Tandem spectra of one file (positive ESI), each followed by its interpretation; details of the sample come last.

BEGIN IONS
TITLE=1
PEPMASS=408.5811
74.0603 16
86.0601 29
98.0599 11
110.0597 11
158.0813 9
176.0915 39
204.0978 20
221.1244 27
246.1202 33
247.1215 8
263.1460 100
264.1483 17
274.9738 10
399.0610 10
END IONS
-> No annotation. Retention time: 0.5 min.

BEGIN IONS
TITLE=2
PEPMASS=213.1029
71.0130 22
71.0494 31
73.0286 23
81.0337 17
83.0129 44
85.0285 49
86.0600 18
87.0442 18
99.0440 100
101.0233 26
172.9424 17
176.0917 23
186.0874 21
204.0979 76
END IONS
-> Unassigned. Retention time: 0.5 min.

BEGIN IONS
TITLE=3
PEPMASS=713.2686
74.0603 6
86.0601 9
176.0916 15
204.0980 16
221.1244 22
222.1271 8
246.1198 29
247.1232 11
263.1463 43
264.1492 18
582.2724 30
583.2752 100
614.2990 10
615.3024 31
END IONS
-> Unassigned. Retention time: 0.5 min.

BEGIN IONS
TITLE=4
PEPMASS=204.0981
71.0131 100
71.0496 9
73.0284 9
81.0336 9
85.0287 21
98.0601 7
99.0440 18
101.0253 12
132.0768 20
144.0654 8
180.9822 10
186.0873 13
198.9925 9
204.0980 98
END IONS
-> Ion formula probably C7H14N3O4+. Retention time: 0.5 min.
Peaks: 204.0980 = precursor; 186.0873 = C7H12N3O3+ (loss of H2O); 144.0654 = C6H10NO3+ (loss of CH4N2O); 132.0768 = C4H10N3O2+ (loss of C3H4O2); 99.0440 = C5H7O2+ (loss of C2H7N3O2); 98.0601 = C5H8NO+ (loss of C2H6N2O3); 85.0287 = C4H5O2+ (loss of C3H9N3O2); 81.0336 = C5H5O+ (loss of C2H9N3O3); 73.0284 = C3H5O2+ (loss of C4H9N3O2); 71.0496 = C4H7O+ (loss of C3H7N3O3); 71.0131 = C3H3O2+ (loss of C4H11N3O2)

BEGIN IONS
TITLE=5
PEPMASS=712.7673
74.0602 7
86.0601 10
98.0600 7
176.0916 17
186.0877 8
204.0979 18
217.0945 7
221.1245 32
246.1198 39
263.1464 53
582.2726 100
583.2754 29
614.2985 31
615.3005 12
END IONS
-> Not annotated. Retention time: 0.5 min.

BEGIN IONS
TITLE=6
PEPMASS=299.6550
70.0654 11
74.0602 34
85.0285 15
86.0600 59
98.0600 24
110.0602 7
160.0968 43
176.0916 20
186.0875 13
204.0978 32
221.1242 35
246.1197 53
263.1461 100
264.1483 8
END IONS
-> Not annotated. Retention time: 0.4 min.

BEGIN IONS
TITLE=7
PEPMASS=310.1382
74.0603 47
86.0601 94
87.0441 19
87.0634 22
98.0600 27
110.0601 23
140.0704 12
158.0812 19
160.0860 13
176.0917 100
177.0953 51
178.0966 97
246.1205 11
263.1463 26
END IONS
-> Precursor loses C5H8O4 to 178.0966. Retention time: 0.5 min.

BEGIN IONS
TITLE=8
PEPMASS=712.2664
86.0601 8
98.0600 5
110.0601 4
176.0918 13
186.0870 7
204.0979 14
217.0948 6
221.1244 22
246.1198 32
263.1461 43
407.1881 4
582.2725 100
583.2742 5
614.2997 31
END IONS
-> No annotation. Retention time: 0.5 min.

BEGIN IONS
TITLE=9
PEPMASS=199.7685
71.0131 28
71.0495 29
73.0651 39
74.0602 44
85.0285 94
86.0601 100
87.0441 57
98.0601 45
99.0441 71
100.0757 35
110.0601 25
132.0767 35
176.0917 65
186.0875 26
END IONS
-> Unassigned. Retention time: 0.5 min.

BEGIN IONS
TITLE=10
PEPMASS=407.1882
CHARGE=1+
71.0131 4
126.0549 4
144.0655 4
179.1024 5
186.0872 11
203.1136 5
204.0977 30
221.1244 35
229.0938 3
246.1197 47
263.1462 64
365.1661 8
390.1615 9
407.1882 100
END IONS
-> Ion formula probably C14H27N6O8+. Retention time: 0.5 min.
Peaks: 407.1882 = precursor; 390.1615 = C14H24N5O8+ (loss of NH3); 365.1661 = C13H25N4O8+ (loss of CH2N2); 263.1462 = C8H19N6O4+ (loss of C6H8O4); 246.1197 = C8H16N5O4+ (loss of C6H11NO4); 229.0938 = C8H13N4O4+ (loss of C6H14N2O4); 221.1244 = C7H17N4O4+ (loss of C7H10N2O4); 204.0977 = C7H14N3O4+; 203.1136 = C7H15N4O3+; 186.0872 = C7H12N3O3+; 179.1024 = C6H15N2O4+; 144.0655 = C6H10NO3+; 126.0549 = C6H8NO2+; 71.0131 = C3H3O2+

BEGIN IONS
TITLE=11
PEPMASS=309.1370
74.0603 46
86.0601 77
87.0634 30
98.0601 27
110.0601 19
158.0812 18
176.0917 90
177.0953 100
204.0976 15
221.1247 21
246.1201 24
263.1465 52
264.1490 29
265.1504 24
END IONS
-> Precursor loses C5H8O4 to 177.0953. Retention time: 0.5 min.

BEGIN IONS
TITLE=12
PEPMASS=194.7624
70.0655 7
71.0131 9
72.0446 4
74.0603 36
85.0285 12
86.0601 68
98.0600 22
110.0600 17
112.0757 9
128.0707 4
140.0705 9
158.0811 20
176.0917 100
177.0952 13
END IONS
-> Not annotated. Retention time: 0.5 min.

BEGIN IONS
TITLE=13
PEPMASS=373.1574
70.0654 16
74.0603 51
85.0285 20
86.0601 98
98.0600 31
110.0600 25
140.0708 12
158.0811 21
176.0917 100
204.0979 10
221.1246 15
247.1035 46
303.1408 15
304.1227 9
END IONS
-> Not annotated. Retention time: 0.5 min.

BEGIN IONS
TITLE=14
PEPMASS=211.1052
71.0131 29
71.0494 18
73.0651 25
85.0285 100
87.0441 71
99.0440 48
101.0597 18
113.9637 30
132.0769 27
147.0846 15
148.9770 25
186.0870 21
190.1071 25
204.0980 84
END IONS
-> Unknown. Retention time: 0.5 min.

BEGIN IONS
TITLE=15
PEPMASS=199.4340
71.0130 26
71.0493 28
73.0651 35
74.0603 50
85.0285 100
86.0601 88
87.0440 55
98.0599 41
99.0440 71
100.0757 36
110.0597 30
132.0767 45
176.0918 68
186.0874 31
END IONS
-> Unassigned. Retention time: 0.4 min.

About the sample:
Mass spectrometer: Q Exactive
Study design: Validation of annotations of leucinostatins and streptomycins in culture extracts of a fungal symbiont (Penicillium/Ampelomyces). Authentic compounds were co-injected with the extract, with blank injections between samples.
Method: Q Exactive, Scherzo column
Run type: standard
Dataset: Fungal symbiont annotation validation
Tags: Fungal symbiont
Accession: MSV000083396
